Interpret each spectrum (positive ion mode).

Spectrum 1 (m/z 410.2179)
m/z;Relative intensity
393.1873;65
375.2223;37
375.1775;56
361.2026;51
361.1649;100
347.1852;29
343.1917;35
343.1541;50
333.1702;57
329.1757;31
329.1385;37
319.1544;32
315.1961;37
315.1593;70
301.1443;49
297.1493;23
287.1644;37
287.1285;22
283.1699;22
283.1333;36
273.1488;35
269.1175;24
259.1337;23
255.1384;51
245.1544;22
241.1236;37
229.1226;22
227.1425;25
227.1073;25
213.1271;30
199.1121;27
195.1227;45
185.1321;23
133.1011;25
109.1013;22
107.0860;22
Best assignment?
Ion C21H32NO7+, likely [M+NH4]+ of C21H28O7; structure open. This scan alone may not settle the call. Estimated probability 0.90. Retention 9.3 min.

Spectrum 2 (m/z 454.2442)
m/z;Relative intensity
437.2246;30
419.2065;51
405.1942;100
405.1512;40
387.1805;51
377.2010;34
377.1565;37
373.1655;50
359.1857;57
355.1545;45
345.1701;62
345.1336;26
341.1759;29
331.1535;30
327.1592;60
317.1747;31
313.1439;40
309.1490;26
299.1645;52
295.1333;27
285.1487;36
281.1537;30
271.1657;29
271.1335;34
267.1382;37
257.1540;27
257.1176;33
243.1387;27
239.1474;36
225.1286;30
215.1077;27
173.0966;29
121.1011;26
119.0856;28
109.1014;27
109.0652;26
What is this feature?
Ion C23H36NO8+, likely [M+NH4]+ of C23H32O8; structure open. Estimated probability 0.98. Retention 9.4 min.

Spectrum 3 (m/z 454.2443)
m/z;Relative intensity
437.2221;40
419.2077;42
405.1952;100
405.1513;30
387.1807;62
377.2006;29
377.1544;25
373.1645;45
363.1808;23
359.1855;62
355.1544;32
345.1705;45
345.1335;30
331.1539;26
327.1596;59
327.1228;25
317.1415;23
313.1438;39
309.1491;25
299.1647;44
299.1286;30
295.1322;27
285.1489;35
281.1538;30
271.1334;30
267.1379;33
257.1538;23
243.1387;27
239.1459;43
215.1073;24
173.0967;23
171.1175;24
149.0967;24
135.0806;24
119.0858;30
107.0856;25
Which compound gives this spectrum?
Ion C23H36NO8+, likely [M+NH4]+ of C23H32O8; structure open. Estimated probability 0.97. Retention 9.2 min.

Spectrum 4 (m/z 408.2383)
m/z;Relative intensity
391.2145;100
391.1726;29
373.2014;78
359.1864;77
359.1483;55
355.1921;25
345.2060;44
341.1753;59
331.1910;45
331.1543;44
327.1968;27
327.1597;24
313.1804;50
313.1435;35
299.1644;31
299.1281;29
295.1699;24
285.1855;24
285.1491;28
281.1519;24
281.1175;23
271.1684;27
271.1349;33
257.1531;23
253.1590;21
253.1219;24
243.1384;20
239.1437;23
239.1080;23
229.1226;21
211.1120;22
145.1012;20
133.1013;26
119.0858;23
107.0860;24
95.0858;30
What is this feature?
Composition C22H34NO6+; not identified further. Estimated probability 1.00. Retention 9.5 min.

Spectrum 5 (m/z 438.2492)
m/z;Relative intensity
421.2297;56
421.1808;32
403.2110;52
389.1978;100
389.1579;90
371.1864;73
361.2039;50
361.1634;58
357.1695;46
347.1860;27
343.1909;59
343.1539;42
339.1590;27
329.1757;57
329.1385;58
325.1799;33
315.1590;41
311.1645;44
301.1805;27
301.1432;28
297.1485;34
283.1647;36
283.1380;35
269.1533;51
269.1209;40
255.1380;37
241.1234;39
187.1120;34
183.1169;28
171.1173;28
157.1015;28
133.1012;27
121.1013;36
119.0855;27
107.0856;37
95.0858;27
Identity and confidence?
Ion C23H36NO7+, likely [M+NH4]+ of C23H32O7; structure open. Estimated probability 0.96. Retention 9.6 min.

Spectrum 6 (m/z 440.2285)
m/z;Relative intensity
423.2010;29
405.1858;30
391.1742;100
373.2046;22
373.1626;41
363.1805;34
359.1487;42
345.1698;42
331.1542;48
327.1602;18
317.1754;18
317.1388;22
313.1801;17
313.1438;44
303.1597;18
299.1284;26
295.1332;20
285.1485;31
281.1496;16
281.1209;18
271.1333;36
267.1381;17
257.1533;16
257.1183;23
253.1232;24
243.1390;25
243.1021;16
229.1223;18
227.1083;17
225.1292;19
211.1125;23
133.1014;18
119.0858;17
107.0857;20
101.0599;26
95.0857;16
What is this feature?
Ion C22H34NO8+, likely [M+NH4]+ of C22H30O8; structure open. Estimated probability 0.97. Retention 9.4 min.

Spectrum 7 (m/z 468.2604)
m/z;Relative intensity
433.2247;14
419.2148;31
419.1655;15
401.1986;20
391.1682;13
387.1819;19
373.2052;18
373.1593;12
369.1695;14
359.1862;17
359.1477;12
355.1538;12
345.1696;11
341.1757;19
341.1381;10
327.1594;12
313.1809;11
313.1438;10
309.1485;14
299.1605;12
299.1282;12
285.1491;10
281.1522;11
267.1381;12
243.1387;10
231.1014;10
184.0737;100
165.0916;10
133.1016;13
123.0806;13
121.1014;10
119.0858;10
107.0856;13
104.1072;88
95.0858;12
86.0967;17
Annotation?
Precursor loses H2O + NH3 to 433.2247. Fragments with one fitting formula: 133.1016 C10H13+, 123.0806 C8H11O+, 107.0856 C8H11+, 104.1072 C5H14NO+, 86.0967 C5H12N+. Retention 9.5 min.

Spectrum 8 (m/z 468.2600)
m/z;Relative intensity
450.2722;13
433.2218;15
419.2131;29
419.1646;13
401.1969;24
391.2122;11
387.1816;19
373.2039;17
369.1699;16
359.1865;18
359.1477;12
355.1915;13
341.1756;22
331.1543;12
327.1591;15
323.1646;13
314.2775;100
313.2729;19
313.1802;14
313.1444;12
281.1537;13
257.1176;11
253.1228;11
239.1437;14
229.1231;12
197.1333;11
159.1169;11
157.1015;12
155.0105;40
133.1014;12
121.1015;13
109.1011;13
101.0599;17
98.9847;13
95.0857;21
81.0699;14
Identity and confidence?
Ion C24H38NO8+, likely [M+NH4]+ of C24H34O8; structure open. Estimated probability 0.96. Retention 9.6 min.

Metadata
Source given for the study: Ocean Environmental Samples
Acquired on: Q Exactive
Method: Q Exactive
Title: 220420 EcoHABMBARI0421 EnvMetabOrbi
Tags: Ocean
